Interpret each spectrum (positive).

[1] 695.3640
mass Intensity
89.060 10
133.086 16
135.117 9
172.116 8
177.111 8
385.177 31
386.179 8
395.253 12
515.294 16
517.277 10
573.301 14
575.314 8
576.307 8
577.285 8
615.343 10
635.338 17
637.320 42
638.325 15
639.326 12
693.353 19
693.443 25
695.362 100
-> Tentative composition C34H56NaO13+. This scan alone may not settle the call. Eluted at 364 s.

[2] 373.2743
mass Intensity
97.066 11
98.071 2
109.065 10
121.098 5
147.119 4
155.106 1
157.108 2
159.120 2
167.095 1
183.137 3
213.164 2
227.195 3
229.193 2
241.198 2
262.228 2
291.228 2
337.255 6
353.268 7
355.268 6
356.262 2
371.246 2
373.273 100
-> The ion is C24H37O3+. Eluted at 364 s.

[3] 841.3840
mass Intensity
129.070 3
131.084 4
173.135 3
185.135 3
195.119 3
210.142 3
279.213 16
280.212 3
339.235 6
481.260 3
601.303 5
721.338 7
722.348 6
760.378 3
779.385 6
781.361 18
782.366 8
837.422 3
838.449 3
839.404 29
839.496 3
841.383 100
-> Tentative composition C39H62NaO18+. Another ion of the same compound would help confirm this. Eluted at 365 s.

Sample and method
Organism or sample type: Homo sapiens
Acquired on: maXis impact HD
Material: stool (fecal swab)
Method: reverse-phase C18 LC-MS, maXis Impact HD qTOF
Extract: 90% ethanol-water
Project: American Gut Phase 1 - Metabolomics
